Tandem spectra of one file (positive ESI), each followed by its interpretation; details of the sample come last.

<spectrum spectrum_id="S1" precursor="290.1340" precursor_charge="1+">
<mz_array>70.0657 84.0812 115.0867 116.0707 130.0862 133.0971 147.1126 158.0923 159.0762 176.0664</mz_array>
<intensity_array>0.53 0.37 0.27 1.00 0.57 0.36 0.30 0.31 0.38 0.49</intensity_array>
<ann>"C4H8N+" "C5H10N+" "C5H11N2O+ (loss of C6H9NO5)" "C5H10NO2+ (loss of C6H10N2O4)" "C6H12NO2+ (loss of C5H8N2O4)" "C5H13N2O2+ (loss of C6H7NO4)" "C6H15N2O2+ (loss of C5H5NO4)" "C6H12N3O2+ (loss of C5H8O4)" "C6H11N2O3+ (loss of C5H9NO3)" "C5H10N3O4+ (loss of C6H10O2)"</ann>
</spectrum>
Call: Likely formula C11H19N3O6 ([M+H]+, ion C11H20N3O6+). It comes off at 1.4 min. CE 30.

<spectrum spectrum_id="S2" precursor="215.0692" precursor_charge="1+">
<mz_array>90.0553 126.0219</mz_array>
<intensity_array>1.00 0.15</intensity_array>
<ann>"C3H8NO2+ (loss of C2H7NO3S)" "C2H8NO3S+ (loss of C3H7NO2)"</ann>
</spectrum>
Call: Ion formula probably C5H15N2O5S+. Another ion of the same compound would help confirm this. It comes off at 1.4 min. CE 30.

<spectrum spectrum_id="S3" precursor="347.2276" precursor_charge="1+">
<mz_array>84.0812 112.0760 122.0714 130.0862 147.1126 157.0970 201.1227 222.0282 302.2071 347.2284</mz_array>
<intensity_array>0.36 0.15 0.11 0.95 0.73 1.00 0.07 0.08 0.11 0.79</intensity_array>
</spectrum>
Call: Losses from the precursor: CH3NO to 302.2071. By mass alone: 147.1126 C6H15N2O2+, 130.0862 C6H12NO2+, 122.0714 C6H8N3+, 112.0760 C6H10NO+, 84.0812 C5H10N+. Possible markers: 84.0812 (lysine or pipecolate immonium). Candidate ion formulas, none certain: C15H31N4O5+ 0.11. It comes off at 1.5 min. CE 30.

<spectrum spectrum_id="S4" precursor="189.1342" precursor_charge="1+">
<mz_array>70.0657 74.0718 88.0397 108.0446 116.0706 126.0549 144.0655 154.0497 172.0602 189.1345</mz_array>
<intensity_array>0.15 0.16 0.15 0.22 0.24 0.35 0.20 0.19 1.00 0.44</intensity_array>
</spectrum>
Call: Likely formula C7H16N4O2 ([M+H]+, ion C7H17N4O2+). It comes off at 1.5 min. CE 30.

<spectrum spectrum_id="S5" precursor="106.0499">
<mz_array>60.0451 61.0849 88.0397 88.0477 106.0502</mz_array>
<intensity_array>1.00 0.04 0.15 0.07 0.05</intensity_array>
<ann>"C2H6NO+ (loss of CH2O2)" "" "C3H6NO2+ (loss of H2O)" "" "precursor"</ann>
</spectrum>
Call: [M+H]+ of C3H7NO3, probably SERINE, NC(CO)C(=O)O. Class: Carboxylic acids and derivatives. It comes off at 1.5 min. CE 30.
Chance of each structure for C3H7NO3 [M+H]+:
  SERINE, NC(CO)C(=O)O, p=0.82
  other, p=0.18

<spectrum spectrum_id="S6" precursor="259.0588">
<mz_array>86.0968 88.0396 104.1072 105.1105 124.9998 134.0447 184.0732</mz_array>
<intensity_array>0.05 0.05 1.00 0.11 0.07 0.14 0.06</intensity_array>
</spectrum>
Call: Candidate ion formulas, none certain: C6H15N2O7S+ 0.81. Assuming C6H15N2O7S+: assigned ions: 134.0447 C4H8NO4+, 104.1072 C5H14NO+, 88.0396 C3H6NO2+, 86.0968 C5H12N+. It comes off at 1.5 min. CE 30.

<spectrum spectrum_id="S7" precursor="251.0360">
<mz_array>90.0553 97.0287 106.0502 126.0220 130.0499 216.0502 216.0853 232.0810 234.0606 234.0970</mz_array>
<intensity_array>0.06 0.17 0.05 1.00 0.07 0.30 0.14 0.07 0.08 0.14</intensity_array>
<ann>"C3H8NO2+ (loss of CH7NO4S2)" "" "C3H8NO3+ (loss of CH7NO3S2)" "C2H8NO3S+ (loss of C2H7NO3S)" "" "" "" "" "" ""</ann>
</spectrum>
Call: [2M+H]+ of C2H7NO3S, probably Taurine, NCCS(=O)(=O)O. Another ion of the same compound would help confirm this. It comes off at 1.5 min. CE 30.

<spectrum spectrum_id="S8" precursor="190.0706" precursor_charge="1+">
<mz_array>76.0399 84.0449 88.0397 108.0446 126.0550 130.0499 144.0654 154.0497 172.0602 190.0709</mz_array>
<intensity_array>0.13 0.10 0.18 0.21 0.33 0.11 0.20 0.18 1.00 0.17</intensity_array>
<ann>"C2H6NO2+ (loss of C5H6O3)" "C4H6NO+ (loss of C3H6O4)" "C3H6NO2+ (loss of C4H6O3)" "C6H6NO+ (loss of CH6O4)" "C6H8NO2+ (loss of CH2O2 + H2O)" "C5H8NO3+ (loss of C2H4O2)" "C6H10NO3+ (loss of CH2O2)" "C7H8NO3+ (loss of 2 H2O)" "C7H10NO4+ (loss of H2O)" "precursor"</ann>
</spectrum>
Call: Likely formula C7H11NO5 ([M+H]+, ion C7H12NO5+). It comes off at 1.5 min. CE 30.

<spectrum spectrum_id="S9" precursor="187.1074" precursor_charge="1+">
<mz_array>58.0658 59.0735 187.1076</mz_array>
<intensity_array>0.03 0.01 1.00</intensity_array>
<ann>"C3H8N+ (loss of C5H7NO3)" "" "precursor"</ann>
</spectrum>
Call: Likely formula C8H15N2O3 ([M]+, ion C8H15N2O3+). It comes off at 1.5 min. CE 30.
Chance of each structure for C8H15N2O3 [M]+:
  C[N+](C)(C)N1C(=O)CCC1C(=O)O (in silico), p=0.17
  other, p=0.83

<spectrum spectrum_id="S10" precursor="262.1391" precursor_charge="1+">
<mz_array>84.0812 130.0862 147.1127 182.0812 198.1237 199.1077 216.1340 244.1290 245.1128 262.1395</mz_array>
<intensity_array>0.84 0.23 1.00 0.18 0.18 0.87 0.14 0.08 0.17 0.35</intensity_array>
<ann>"C5H10N+ (loss of C5H10N2O5)" "C6H12NO2+ (loss of C4H8N2O3)" "C6H15N2O2+ (loss of C4H5NO3)" "C9H12NO3+ (loss of CH8N2O2)" "C9H16N3O2+ (loss of CH2O2 + H2O)" "C9H15N2O3+ (loss of CH5NO2)" "C9H18N3O3+ (loss of CH2O2)" "C10H18N3O4+ (loss of H2O)" "C10H17N2O5+ (loss of NH3)" "precursor"</ann>
</spectrum>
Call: [M+H]+ of C10H19N3O5; a weak lead is N6-beta-Aspartyllysine, NC(CCCCNC(=O)CC(N)C(=O)O)C(=O)O or something close to it. Class: Carboxylic acids and derivatives. It comes off at 1.5 min. CE 30.
Chance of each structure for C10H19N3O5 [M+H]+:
  N6-beta-Aspartyllysine, NC(CCCCNC(=O)CC(N)C(=O)O)C(=O)O, p=0.39
  other, p=0.61

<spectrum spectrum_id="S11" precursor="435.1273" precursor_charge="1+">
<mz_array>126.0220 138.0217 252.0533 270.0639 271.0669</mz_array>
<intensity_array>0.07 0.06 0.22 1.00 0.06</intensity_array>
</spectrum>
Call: Candidate ion formulas, none certain: C15H24N4O9P+ 0.83. The first would be C15H23N4O9P as [M+H]+. Assuming C15H24N4O9P+: peaks explained: 270.0639 C10H13N3O4P+, 252.0533 C10H11N3O3P+. It comes off at 1.5 min. CE 30.

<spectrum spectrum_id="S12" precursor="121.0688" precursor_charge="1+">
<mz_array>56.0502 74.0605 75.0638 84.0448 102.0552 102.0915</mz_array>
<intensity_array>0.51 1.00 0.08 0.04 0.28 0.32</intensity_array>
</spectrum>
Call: Likely formula C4H9NO3 ([M+H]+, ion C4H10NO3+). Class: Carboxylic acids and derivatives. The selected precursor is its M+1 isotope peak. It comes off at 1.5 min. CE 30.

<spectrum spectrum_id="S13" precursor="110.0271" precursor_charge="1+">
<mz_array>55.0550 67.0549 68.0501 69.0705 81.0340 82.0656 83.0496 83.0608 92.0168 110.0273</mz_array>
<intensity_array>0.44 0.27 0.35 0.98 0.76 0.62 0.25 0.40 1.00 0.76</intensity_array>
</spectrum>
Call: Ion formula probably C2H8NO2S+. The call may need more than this one scan. Much of the strong signal is not assigned to this ion. It comes off at 1.5 min. CE 30.

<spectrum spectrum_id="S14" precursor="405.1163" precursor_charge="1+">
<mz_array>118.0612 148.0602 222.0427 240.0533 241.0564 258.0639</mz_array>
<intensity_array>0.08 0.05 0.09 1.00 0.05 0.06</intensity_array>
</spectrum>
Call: Candidate ion formulas, none certain: C14H22N4O8P+ 0.78. The first would be C14H21N4O8P as [M+H]+. Assuming C14H22N4O8P+: fragments: 258.0639 C9H13N3O4P+, 240.0533 C9H11N3O3P+, 148.0602 C5H10NO4+, 118.0612 C3H8N3O2+. It comes off at 1.5 min. CE 30.

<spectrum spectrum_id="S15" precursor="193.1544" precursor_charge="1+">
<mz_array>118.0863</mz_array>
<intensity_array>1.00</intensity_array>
<ann>"C5H12NO2+ (loss of C3H9NO)"</ann>
</spectrum>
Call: Ion formula probably C8H21N2O3+. Another ion of the same compound would help confirm this. It comes off at 1.5 min. CE 30.

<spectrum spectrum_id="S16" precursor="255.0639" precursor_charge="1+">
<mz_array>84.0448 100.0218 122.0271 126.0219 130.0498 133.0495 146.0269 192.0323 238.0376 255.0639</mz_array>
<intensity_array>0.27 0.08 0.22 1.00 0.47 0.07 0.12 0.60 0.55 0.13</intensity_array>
<ann>"C4H6NO+ (loss of C3H9NO5S)" "C4H6NS+ (loss of C3H9NO6)" "C3H8NO2S+ (loss of C4H7NO4)" "C2H8NO3S+ (loss of C5H7NO3)" "C5H8NO3+ from *C(=O)CCC(N)C(=O)O" "C5H9O4+ (loss of C2H6N2O2S)" "C5H8NO2S+ (loss of C2H7NO4)" "C6H10NO4S+ (loss of CH5NO2)" "C7H12NO6S+ (loss of NH3)" "precursor"</ann>
</spectrum>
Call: [M+H]+ of C7H14N2O6S, probably Glutaurine, NC(CCC(=O)NCCS(=O)(=O)O)C(=O)O. It comes off at 1.5 min. CE 30.
Chance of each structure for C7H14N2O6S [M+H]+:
  Glutaurine, NC(CCC(=O)NCCS(=O)(=O)O)C(=O)O, p=0.80
  other, p=0.20

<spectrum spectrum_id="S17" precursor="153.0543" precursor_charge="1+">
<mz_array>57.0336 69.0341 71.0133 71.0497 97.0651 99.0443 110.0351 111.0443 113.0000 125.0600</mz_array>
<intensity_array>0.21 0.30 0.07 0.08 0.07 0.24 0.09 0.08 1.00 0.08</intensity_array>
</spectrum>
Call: Ion formula C8H9O3+; adduct and structure open. May be an in-source fragment. The spectrum may be mixed. It comes off at 1.5 min. CE 30.

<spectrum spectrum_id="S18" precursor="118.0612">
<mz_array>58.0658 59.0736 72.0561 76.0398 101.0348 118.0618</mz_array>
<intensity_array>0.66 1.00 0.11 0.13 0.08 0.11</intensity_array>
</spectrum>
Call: Likely formula C3H7N3O2 ([M+H]+, ion C3H8N3O2+). The spectrum may be mixed. It comes off at 1.5 min. CE 30.

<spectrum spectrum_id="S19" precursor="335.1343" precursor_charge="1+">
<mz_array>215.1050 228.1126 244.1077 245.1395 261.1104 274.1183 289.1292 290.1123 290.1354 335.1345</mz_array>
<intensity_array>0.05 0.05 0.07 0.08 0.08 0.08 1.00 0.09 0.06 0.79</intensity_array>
<ann>"" "C13H14N3O+ (loss of C2H5NO4)" "C13H14N3O2+ (loss of C2H5NO3)" "C13H17N4O+ (loss of C2H2O4)" "" "C14H16N3O3+ (loss of CH3NO2)" "C14H17N4O3+ (loss of CH2O2)" "" "" "precursor"</ann>
</spectrum>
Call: Ion formula probably C15H19N4O5+. This scan alone may not settle the call. It comes off at 1.5 min. CE 30.

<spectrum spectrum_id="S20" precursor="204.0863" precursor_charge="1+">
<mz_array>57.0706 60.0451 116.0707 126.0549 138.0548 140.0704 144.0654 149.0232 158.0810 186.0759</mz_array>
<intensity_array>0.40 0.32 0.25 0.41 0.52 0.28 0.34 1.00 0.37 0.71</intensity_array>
<ann>"C4H9+ (loss of C4H5NO5)" "C2H6NO+ (loss of C6H8O4)" "C5H10NO2+ (loss of C3H4O3)" "C6H8NO2+ (loss of C2H6O3)" "C7H8NO2+ (loss of CH6O3)" "C7H10NO2+ (loss of CH2O2 + H2O)" "C6H10NO3+ (loss of C2H4O2)" "" "C7H12NO3+ (loss of CH2O2)" "C8H12NO4+ (loss of H2O)"</ann>
</spectrum>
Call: Ion formula C8H14NO5+; adduct and structure open. It comes off at 1.6 min. CE 30.

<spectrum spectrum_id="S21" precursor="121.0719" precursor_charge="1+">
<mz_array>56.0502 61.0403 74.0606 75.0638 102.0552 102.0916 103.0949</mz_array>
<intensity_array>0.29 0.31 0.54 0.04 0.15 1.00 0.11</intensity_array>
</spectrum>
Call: Ion formula probably C2H9N4O2+. The call may need more than this one scan. It comes off at 1.6 min. CE 30.

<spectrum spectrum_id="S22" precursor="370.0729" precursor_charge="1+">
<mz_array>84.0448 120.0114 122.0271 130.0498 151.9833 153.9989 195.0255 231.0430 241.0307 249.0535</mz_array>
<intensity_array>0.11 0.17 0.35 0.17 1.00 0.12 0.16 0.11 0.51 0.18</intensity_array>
<ann>"C4H6NO+" "C3H6NO2S+" "C3H8NO2S+" "C5H8NO3+" "" "" "" "C8H11N2O4S+ (loss of C3H9NO3S)" "C6H13N2O4S2+ (loss of C5H7NO3)" "C8H13N2O5S+ (loss of C3H7NO2S)"</ann>
</spectrum>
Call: [M+H]+ of C11H19N3O7S2; best candidate, uncertain: NC(CCC(=O)NC(CSSCC(N)C(=O)O)C(=O)O)C(=O)O. Class: Carboxylic acids and derivatives. It comes off at 1.6 min. CE 30.
Chance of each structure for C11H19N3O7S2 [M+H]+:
  NC(CCC(=O)NC(CSSCC(N)C(=O)O)C(=O)O)C(=O)O, p=0.60
  other, p=0.40

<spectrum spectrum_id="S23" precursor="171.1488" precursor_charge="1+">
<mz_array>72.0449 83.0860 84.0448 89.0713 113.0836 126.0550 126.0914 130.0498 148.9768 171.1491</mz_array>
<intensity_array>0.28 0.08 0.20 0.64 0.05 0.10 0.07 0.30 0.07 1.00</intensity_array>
<ann>"C3H6NO+ (loss of C6H13N)" "C6H11+ (loss of C3H8N2O)" "C4H6NO+ (loss of C5H13N)" "C3H9N2O+ (loss of C6H10)" "" "" "C7H12NO+ (loss of C2H7N)" "" "" "precursor"</ann>
</spectrum>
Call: Likely formula C9H18N2O ([M+H]+, ion C9H19N2O+). It comes off at 1.6 min. CE 30.
Chance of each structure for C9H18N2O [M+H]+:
  3-Cyclohexyl-1,1-dimethylurea, CN(C)C(=O)NC1CCCCC1, p=0.14
  other, p=0.86

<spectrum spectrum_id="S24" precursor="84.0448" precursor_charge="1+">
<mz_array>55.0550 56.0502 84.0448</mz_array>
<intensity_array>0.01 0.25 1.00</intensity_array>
<ann>"" "C3H6N+ (loss of CO)" "precursor"</ann>
</spectrum>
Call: Likely formula C4H5NO ([M+H]+, ion C4H6NO+). It comes off at 1.6 min. CE 30.

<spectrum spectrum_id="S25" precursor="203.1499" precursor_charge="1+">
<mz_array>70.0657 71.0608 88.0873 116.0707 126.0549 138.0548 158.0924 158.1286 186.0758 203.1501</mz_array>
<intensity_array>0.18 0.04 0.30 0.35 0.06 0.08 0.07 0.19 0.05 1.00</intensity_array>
<ann>"C4H8N+ (loss of C4H11N3O2)" "C3H7N2+ (loss of C5H12N2O2)" "C3H10N3+ (loss of C5H9NO2)" "C5H10NO2+ (loss of C3H9N3)" "" "" "C6H12N3O2+ (loss of C2H7N)" "C7H16N3O+ (loss of CH3NO)" "" "precursor"</ann>
</spectrum>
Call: [M+H]+ of C8H18N4O2; best candidate, uncertain: Symmetric dimethylarginine, CN=C(NC)NCCCC(N)C(=O)O. Class: Carboxylic acids and derivatives. It comes off at 1.6 min. CE 30.
Chance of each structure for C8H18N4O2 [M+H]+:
  Symmetric dimethylarginine, CN=C(NC)NCCCC(N)C(=O)O, p=0.51
  N,N-dimethylarginine, [H]N=C(NCCCC(N)C(=O)O)N(C)C, p=0.12
  other, p=0.37

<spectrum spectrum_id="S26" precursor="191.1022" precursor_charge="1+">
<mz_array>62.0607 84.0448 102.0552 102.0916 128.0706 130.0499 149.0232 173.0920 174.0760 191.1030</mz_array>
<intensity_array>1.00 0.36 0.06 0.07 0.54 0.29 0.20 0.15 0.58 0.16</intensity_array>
<ann>"C2H8NO+ (loss of C5H7NO3)" "C4H6NO+ (loss of C3H9NO3)" "C4H8NO2+ (loss of C3H7NO2)" "C5H12NO+ (loss of C2H3NO3)" "C6H10NO2+ (loss of CH5NO2)" "C5H8NO3+ (loss of C2H7NO)" "" "C7H13N2O3+ (loss of H2O)" "C7H12NO4+ (loss of NH3)" "precursor"</ann>
</spectrum>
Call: [M+H]+ of C7H14N2O4; best candidate, uncertain: n5-(2-hydroxyethyl)-l-glutamine, NC(CCC(=O)NCCO)C(=O)O. Class: Carboxylic acids and derivatives. It comes off at 1.6 min. CE 30.
Chance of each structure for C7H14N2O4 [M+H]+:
  n5-(2-hydroxyethyl)-l-glutamine, NC(CCC(=O)NCCO)C(=O)O, p=0.62
  2-amino-5-(2-aminoethoxy)-5-oxopentanoic acid, NCCOC(=O)CCC(N)C(=O)O, p=0.12
  other, p=0.26

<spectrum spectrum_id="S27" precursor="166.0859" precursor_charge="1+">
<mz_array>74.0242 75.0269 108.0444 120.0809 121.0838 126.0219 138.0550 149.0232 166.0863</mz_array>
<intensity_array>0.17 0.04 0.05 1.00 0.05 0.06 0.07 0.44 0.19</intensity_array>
<ann>"C2H4NO2+ (loss of C7H8)" "" "C6H6NO+ (loss of C3H6O)" "C8H10N+ phenylalanine immonium" "" "" "C7H8NO2+ (loss of C2H4)" "" "precursor"</ann>
</spectrum>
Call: [M+H]+ of C9H11NO2, probably Phenylalanine, NC(Cc1ccccc1)C(=O)O. The spectrum may be mixed. It comes off at 1.6 min. CE 30.
Chance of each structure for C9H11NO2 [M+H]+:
  Phenylalanine, NC(Cc1ccccc1)C(=O)O, p=0.82
  other, p=0.18

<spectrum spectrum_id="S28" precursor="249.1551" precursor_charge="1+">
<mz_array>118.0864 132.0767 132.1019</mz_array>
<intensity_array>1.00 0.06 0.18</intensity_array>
<ann>"C5H12NO2+ (loss of C4H9N3O2)" "C4H10N3O2+ (loss of C5H11NO2)" "C6H14NO2+ (loss of C3H7N3O2)"</ann>
</spectrum>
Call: Ion formula probably C9H21N4O4+. It comes off at 1.6 min. CE 30.

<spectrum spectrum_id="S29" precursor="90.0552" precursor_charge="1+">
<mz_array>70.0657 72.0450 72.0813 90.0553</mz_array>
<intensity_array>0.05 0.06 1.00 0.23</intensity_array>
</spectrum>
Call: Ion formula C3H8NO2+; adduct and structure open. Much of the strong signal is not assigned to this ion. It comes off at 1.6 min. CE 30.

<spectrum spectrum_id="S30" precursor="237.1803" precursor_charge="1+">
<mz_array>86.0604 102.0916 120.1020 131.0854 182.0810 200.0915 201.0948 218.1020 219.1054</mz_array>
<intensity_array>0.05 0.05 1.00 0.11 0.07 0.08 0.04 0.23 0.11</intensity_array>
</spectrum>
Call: By mass alone: 120.1020 C5H14NO2+. Candidate ion formulas, none certain: C10H25N2O4+ 0.14. It comes off at 1.6 min. CE 30.

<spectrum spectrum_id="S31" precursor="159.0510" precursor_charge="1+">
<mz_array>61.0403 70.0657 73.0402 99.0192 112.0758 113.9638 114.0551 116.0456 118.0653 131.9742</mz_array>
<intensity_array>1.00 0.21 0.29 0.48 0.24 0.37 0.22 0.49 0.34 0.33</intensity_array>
<ann>"" "" "C2H5N2O+ (loss of C2H2N2O2)" "C3H3N2O2+ (loss of CH4N2O)" "" "" "" "C3H6N3O2+ (loss of HNCO)" "" ""</ann>
</spectrum>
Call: Likely formula C4H6N4O3 ([M+H]+, ion C4H7N4O3+). The call may need more than this one scan. It comes off at 1.6 min. CE 30.
Chance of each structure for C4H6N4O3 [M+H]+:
  Allantoin, NC(=O)NC1N=C(O)N=C1O, p=0.41
  (5-hydroxy-2-oxo-1H-imidazol-3-yl)urea, NC(=O)Nn1cc(O)[nH]c1=O, p=0.07
  6-amino-5-nitroso-1,3-diazinane-2,4-dione, NC1NC(=O)NC(=O)C1N=O, p=0.04
  1-carbamoyl-3-(methylidenecarbamoyl)urea, C=NC(=O)NC(=O)NC(N)=O, p=0.03
  other, p=0.45

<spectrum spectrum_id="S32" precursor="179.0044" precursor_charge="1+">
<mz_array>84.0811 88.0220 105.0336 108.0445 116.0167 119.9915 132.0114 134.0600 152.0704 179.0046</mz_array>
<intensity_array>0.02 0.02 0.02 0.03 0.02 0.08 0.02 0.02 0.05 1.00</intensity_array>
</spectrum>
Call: Unknown. It comes off at 1.6 min. CE 30.

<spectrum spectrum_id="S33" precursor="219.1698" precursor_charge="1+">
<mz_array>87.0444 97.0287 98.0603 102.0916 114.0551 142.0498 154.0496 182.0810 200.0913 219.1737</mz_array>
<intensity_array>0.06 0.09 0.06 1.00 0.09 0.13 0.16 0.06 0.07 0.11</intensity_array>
<ann>"C4H7O2+ (loss of C6H16N2O)" "C5H5O2+ (loss of C5H18N2O)" "C5H8NO+ (loss of C5H15NO2)" "C5H12NO+ (loss of C5H11NO2)" "C5H8NO2+ (loss of C5H15NO)" "" "" "" "" ""</ann>
</spectrum>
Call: Ion formula probably C10H23N2O3+. The call may need more than this one scan. It comes off at 1.6 min. CE 30.

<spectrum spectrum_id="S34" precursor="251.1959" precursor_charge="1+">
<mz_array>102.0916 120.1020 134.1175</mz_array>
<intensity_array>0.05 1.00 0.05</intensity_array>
<ann>"C5H12NO+ (loss of C6H15NO3)" "C5H14NO2+ (loss of C6H13NO2)" "C6H16NO2+ (loss of C5H11NO2)"</ann>
</spectrum>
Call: Ion formula probably C11H27N2O4+. Another ion of the same compound would help confirm this. It comes off at 1.6 min. CE 30.

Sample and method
Organism or sample type: Mus musculus
Instrument: Thermo Q Exactive Orbitrap
Run details: treatment: sham surgery; method: positive mode; material: kidney; strain: C57BL/6; time: day 21 after surgery
Title: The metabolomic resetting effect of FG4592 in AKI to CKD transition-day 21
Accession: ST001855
